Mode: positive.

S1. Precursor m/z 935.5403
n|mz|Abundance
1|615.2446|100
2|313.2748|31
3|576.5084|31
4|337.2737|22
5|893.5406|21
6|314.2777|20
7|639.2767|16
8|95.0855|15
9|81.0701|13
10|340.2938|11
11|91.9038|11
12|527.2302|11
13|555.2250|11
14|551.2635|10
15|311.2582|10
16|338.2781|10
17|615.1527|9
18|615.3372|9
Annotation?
Fragments with one fitting formula: 95.0855 C7H11+, 81.0701 C6H9+. Eluted at 11.5 min.

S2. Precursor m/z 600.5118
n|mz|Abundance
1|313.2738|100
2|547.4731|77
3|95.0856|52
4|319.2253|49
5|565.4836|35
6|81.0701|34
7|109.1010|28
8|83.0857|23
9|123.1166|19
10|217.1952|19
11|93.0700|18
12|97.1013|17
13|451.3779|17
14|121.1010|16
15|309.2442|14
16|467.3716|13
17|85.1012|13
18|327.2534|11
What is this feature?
Fragments with one fitting formula: 123.1166 C9H15+, 121.1010 C9H13+, 109.1010 C8H13+, 97.1013 C7H13+, 95.0856 C7H11+, 93.0700 C7H9+, 85.1012 C6H13+, 83.0857 C6H11+, 81.0701 C6H9+. Eluted at 11.6 min.

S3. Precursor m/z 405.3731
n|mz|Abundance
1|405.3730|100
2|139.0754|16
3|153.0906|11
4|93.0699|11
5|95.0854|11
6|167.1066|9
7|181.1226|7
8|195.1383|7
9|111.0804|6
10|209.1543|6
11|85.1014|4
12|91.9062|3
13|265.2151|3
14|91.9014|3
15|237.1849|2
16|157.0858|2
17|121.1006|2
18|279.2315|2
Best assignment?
Formula candidates: C27H49O2+ (score 0.88, explains 83%). Under C27H49O2+: main product ions: 279.2315 C18H31O2+, 265.2151 C17H29O2+, 237.1849 C15H25O2+, 209.1543 C13H21O2+, 195.1383 C12H19O2+, 181.1226 C11H17O2+, 167.1066 C10H15O2+, 153.0906 C9H13O2+, 139.0754 C8H11O2+, 121.1006 C9H13+, 111.0804 C7H11O+, 95.0854 C7H11+, 93.0699 C7H9+, 85.1014 C6H13+. Eluted at 11.7 min.

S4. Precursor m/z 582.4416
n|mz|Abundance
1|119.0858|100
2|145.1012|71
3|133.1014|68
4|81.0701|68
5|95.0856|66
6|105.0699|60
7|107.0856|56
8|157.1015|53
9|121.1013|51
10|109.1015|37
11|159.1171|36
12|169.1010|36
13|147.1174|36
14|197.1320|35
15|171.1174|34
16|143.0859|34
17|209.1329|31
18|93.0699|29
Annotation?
Fragments with one fitting formula: 171.1174 C13H15+, 169.1010 C13H13+, 159.1171 C12H15+, 157.1015 C12H13+, 147.1174 C11H15+, 145.1012 C11H13+, 143.0859 C11H11+, 133.1014 C10H13+, 121.1013 C9H13+, 119.0858 C9H11+, 109.1015 C8H13+, 107.0856 C8H11+, 105.0699 C8H9+, 95.0856 C7H11+, 93.0699 C7H9+, 81.0701 C6H9+. Formula candidates: C39H56N3O+ (score 0.22, explains 100%). Eluted at 11.8 min.

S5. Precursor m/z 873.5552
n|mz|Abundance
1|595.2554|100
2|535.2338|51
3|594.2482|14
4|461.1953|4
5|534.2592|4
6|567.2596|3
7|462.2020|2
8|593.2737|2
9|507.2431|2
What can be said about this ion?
Ion C54H73N4O6+, likely [M+H]+ of C54H72N4O6; structure open. Class: Tetrapyrroles and derivatives. (p = 0.83). Eluted at 12.0 min.
Candidates for C54H72N4O6 [M+H]+, with the chance of each: CCC1=C(C)c2cc3[nH]c(cc4nc(c5c6[nH]c(cc1n2)c(C)c6C(=O)C5C(=O)OC)C(CCC(=O)OCC=C(C)CCCC(C)CCCC(C)CCCC(C)C)C4C)c(C)c3C=O (30%) | C=CC1=C(C)C2=NC1=CC1=NC(=CC3=C(C)C4=C(O)C(O)(C(=O)OC)C(=C5NC(=C2)CC5CCC(=O)OCC=C(C)CCCC(C)CCCC(C)CCCC(C)C)C4=N3)C(CC)=C1C (5%) | something else (65%)
Assigned peaks: 535.2338 C32H31N4O4+ | 594.2482 C34H34N4O6+• | 595.2554 C34H35N4O6+

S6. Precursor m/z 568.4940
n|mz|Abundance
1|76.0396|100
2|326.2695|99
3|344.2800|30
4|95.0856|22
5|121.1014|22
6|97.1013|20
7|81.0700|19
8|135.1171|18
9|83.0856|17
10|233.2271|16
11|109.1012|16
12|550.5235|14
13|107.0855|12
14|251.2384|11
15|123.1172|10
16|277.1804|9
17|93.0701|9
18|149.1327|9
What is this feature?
[M+H]+ of C34H65NO5; a weak lead is CC(C)CCCCCCCCCCCC(=O)OC(CCCCCCCCCCCC(C)C)CC(=O)NCC(=O)O or something close to it. Class: Carboxylic acids and derivatives. (p = 0.52). Eluted at 12.1 min.
Candidates for C34H65NO5 [M+H]+, with the chance of each: CC(C)CCCCCCCCCCCC(=O)OC(CCCCCCCCCCCC(C)C)CC(=O)NCC(=O)O (30%) | something else (70%)
Assigned peaks: 76.0396 C2H6NO2+ | 81.0700 C6H9+ | 83.0856 C6H11+ | 93.0701 C7H9+ | 95.0856 C7H11+ | 97.1013 C7H13+ | 107.0855 C8H11+ | 109.1012 C8H13+ | 121.1014 C9H13+ | 123.1172 C9H15+ | 135.1171 C10H15+ | 149.1327 C11H17+ | 233.2271 C17H29+ | 277.1804 C17H25O3+ | 326.2695 C19H36NO3+ | 344.2800 C19H38NO4+

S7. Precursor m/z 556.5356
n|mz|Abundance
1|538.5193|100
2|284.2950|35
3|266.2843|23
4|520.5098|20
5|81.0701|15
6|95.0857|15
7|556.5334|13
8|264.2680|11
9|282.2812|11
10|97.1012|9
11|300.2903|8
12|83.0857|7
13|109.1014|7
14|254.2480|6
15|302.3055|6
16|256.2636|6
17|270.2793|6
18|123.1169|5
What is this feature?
Fragments with one fitting formula: 123.1169 C9H15+, 109.1014 C8H13+, 97.1012 C7H13+, 95.0857 C7H11+, 83.0857 C6H11+, 81.0701 C6H9+. Eluted at 12.1 min.

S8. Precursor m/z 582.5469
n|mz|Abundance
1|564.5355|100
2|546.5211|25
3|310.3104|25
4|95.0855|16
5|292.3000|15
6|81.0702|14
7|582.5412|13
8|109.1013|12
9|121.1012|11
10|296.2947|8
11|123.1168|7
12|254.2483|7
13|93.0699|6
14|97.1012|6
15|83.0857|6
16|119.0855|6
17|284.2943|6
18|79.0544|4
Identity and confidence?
Ion C36H72NO4+, likely [M+H]+ of C36H71NO4; structure open. (p = 0.93). Eluted at 12.1 min.
Assigned peaks: 79.0544 C6H7+ | 81.0702 C6H9+ | 83.0857 C6H11+ | 93.0699 C7H9+ | 95.0855 C7H11+ | 97.1012 C7H13+ | 109.1013 C8H13+ | 119.0855 C9H11+ | 121.1012 C9H13+ | 123.1168 C9H15+ | 254.2483 C16H32NO+ | 284.2943 C18H38NO+ | 292.3000 C20H38N+ | 296.2947 C19H38NO+ | 310.3104 C20H40NO+ | 564.5355 C36H70NO3+ | 582.5412 C36H72NO4+ (precursor)

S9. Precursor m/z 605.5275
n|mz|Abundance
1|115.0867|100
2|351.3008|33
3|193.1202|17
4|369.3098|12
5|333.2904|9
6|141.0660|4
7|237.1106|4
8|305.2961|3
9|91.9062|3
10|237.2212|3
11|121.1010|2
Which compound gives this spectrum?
Fragments with one fitting formula: 115.0867 C5H11N2O+. Formula candidates: C37H69N2O4+ (score 0.27, explains 74%). Eluted at 12.1 min.

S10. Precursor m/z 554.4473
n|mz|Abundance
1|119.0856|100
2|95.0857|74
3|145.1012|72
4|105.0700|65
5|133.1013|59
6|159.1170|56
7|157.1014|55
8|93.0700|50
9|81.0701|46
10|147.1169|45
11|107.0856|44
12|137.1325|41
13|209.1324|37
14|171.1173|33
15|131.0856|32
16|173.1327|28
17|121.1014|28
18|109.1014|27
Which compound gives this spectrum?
Fragments with one fitting formula: 173.1327 C13H17+, 171.1173 C13H15+, 159.1170 C12H15+, 157.1014 C12H13+, 147.1169 C11H15+, 145.1012 C11H13+, 137.1325 C10H17+, 133.1013 C10H13+, 131.0856 C10H11+, 121.1014 C9H13+, 119.0856 C9H11+, 109.1014 C8H13+, 107.0856 C8H11+, 105.0700 C8H9+, 95.0857 C7H11+, 93.0700 C7H9+, 81.0701 C6H9+. Formula candidates: C38H56N3+ (score 0.12, explains 100%). Eluted at 12.1 min.

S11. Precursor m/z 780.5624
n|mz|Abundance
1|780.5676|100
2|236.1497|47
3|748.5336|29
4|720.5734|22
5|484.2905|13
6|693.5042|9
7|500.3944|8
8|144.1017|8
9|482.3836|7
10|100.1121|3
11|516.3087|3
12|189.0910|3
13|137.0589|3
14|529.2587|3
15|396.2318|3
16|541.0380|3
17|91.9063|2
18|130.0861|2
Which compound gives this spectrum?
Mass differences fit CH4O to 748.5336. Fragments with one fitting formula: 100.1121 C6H14N+. Eluted at 12.2 min.

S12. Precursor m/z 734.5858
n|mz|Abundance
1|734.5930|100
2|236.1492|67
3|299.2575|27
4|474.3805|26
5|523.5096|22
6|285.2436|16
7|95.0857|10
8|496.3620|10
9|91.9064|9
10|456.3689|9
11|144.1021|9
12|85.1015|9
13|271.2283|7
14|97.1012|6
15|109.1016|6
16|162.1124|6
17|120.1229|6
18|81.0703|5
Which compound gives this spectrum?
Fragments with one fitting formula: 144.1021 C7H14NO2+, 109.1016 C8H13+, 97.1012 C7H13+, 95.0857 C7H11+, 85.1015 C6H13+, 81.0703 C6H9+. Eluted at 12.4 min.

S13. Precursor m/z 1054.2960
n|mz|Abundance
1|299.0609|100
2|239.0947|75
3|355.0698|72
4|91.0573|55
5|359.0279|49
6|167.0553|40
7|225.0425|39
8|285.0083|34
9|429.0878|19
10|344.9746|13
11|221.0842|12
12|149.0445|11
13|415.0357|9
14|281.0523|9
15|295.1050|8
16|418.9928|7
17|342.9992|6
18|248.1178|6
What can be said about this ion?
Likely siloxane background ion. (p = 0.95). Eluted at 12.5 min.

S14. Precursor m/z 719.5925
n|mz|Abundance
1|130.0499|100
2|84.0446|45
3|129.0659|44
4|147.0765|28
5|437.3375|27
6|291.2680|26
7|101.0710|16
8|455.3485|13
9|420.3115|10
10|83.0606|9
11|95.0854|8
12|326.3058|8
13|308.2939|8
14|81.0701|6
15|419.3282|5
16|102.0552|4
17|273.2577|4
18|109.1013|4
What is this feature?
Tentative composition C43H79N2O6+. (p = 0.69). Eluted at 12.6 min.
Candidates for C43H78N2O6 [M+H]+, with the chance of each: CCCCCCCCC=CCCCCCCCC(=O)OC(CCCCCCCC=CCCCCCCCC)CC(=O)NC(CCC(N)=O)C(=O)O (in silico) (11%) | CCCCCCCCC=CCCCCCCCC(=O)OC(C=CCCCCCCCC)CCCCCCCCC(=O)NC(CCC(N)=O)C(=O)O (in silico) (3%) | CCCCCCC=CCCCCCCCC(=O)OC(CCCC=CCCCCCCCC)CCCCCCCC(=O)NC(CCC(N)=O)C(=O)O (in silico) (3%) | something else (83%)
Assigned peaks: 81.0701 C6H9+ | 83.0606 C4H7N2+ | 84.0446 C4H6NO+ | 95.0854 C7H11+ | 101.0710 C4H9N2O+ | 102.0552 C4H8NO2+ | 109.1013 C8H13+ | 129.0659 C5H9N2O2+ | 130.0499 C5H8NO3+ | 147.0765 C5H11N2O3+ | 273.2577 C20H33+ | 291.2680 C20H35O+ | 308.2939 C20H38NO+ | 326.3058 C20H40NO2+ | 419.3282 C25H43N2O3+ | 420.3115 C25H42NO4+ | 437.3375 C25H45N2O4+ | 455.3485 C25H47N2O5+

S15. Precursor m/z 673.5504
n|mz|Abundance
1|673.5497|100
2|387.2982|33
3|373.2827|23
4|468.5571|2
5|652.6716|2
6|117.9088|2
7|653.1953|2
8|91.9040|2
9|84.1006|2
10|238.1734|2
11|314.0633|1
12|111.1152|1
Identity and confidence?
[M+Na]+ of C39H74N2O5; a weak lead is CCCCCC=CCCCCCCCC(=O)OC(CCCCCCCCCC)CCCCCCCC(=O)NC(CCCN)C(=O)O or something close to it. Class: Carboxylic acids and derivatives. Another ion of the same compound would help confirm this. (p = 0.50). Eluted at 12.7 min.
Assigned peaks: 373.2827 C21H38N2NaO2+ | 387.2982 C22H40N2NaO2+ | 673.5497 C39H74N2NaO5+ (precursor)

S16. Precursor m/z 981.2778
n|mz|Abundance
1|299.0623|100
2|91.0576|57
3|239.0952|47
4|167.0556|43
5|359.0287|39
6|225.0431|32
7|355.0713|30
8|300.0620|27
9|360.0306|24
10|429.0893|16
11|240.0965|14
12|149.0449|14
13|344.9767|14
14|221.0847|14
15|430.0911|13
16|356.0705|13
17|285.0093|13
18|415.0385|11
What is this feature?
Likely siloxane background ion. (p = 0.95). Eluted at 12.7 min.

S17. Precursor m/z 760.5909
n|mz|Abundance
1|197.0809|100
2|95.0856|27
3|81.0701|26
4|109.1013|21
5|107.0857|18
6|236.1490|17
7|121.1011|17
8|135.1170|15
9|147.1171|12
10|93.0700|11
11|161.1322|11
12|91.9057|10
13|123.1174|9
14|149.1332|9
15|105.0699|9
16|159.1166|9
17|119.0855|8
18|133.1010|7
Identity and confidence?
Fragments with one fitting formula: 161.1322 C12H17+, 159.1166 C12H15+, 149.1332 C11H17+, 147.1171 C11H15+, 135.1170 C10H15+, 133.1010 C10H13+, 123.1174 C9H15+, 121.1011 C9H13+, 119.0855 C9H11+, 109.1013 C8H13+, 107.0857 C8H11+, 105.0699 C8H9+, 95.0856 C7H11+, 93.0700 C7H9+, 81.0701 C6H9+. Eluted at 13.0 min.

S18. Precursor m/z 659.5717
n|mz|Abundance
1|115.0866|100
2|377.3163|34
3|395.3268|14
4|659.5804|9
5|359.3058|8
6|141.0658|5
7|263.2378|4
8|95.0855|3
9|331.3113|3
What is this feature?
Formula candidates: C41H75N2O4+ (score 0.81, explains 97%). Under C41H75N2O4+: fragment formulas: 395.3268 C23H43N2O3+, 377.3163 C23H41N2O2+, 359.3058 C23H39N2O+, 141.0658 C6H9N2O2+, 115.0866 C5H11N2O+. Eluted at 13.0 min.

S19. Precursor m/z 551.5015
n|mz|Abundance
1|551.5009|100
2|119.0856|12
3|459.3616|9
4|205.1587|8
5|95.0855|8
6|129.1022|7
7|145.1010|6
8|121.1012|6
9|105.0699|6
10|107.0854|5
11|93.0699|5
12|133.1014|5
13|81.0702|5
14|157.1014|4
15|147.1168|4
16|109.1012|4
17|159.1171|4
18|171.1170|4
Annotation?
Fragments with one fitting formula: 171.1170 C13H15+, 159.1171 C12H15+, 157.1014 C12H13+, 147.1168 C11H15+, 145.1010 C11H13+, 133.1014 C10H13+, 121.1012 C9H13+, 119.0856 C9H11+, 109.1012 C8H13+, 107.0854 C8H11+, 105.0699 C8H9+, 95.0855 C7H11+, 93.0699 C7H9+, 81.0702 C6H9+. Eluted at 13.1 min.

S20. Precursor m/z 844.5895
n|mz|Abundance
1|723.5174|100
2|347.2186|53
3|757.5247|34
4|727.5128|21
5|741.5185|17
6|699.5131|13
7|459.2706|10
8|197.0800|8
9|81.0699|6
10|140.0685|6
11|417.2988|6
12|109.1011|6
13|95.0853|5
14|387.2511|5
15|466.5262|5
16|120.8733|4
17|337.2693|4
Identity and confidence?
Fragments with one fitting formula: 109.1011 C8H13+, 95.0853 C7H11+, 81.0699 C6H9+. Eluted at 13.1 min.

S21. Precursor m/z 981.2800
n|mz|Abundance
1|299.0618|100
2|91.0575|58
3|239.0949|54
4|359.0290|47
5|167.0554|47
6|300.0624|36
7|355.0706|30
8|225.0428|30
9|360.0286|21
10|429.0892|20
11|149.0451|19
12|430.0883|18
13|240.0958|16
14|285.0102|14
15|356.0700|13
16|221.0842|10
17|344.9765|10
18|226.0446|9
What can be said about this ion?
Likely siloxane background ion. (p = 0.95). Eluted at 13.1 min.

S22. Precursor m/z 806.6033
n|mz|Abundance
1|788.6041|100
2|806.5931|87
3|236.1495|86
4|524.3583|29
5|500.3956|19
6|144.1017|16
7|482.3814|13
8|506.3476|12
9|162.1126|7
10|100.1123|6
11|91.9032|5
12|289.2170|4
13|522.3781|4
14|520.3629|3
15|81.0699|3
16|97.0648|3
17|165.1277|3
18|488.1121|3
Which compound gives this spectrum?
Fragments with one fitting formula: 162.1126 C7H16NO3+, 100.1123 C6H14N+. Eluted at 13.2 min.

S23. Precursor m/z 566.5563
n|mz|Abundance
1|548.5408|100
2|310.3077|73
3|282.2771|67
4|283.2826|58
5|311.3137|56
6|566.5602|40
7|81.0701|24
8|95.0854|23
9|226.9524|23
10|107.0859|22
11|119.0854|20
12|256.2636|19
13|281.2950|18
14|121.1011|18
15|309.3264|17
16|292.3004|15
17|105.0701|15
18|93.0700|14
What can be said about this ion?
Fragments with one fitting formula: 121.1011 C9H13+, 119.0854 C9H11+, 107.0859 C8H11+, 105.0701 C8H9+, 95.0854 C7H11+, 93.0700 C7H9+, 81.0701 C6H9+. Eluted at 13.3 min.

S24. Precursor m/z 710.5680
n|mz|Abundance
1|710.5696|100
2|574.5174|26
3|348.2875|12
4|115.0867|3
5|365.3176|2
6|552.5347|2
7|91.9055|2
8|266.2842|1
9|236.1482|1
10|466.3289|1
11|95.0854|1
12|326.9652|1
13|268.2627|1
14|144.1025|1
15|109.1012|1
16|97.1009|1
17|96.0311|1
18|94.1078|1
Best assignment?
Tentative composition C43H77NNaO5+. Another ion of the same compound would help confirm this. (p = 0.72). Eluted at 13.3 min.
Assigned peaks: 266.2842 C18H36N+ | 348.2875 C20H39NNaO2+ | 466.3289 C28H45NNaO3+ | 552.5347 C35H70NO3+ | 710.5696 C43H77NNaO5+ (precursor)

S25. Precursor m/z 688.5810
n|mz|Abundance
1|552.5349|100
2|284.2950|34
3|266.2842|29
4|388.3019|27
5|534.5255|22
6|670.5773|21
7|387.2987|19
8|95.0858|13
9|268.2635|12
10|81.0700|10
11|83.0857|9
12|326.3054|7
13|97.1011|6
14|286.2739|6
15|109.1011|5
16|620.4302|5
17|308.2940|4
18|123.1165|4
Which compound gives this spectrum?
Fragments with one fitting formula: 109.1011 C8H13+, 97.1011 C7H13+, 95.0858 C7H11+, 83.0857 C6H11+, 81.0700 C6H9+. Eluted at 13.3 min.

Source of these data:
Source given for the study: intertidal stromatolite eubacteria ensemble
Instrument: Q Exactive
Preparation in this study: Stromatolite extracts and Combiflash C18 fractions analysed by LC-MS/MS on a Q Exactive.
Setting: intertidal pool
Material: stromatolite
Flag: 3
Title: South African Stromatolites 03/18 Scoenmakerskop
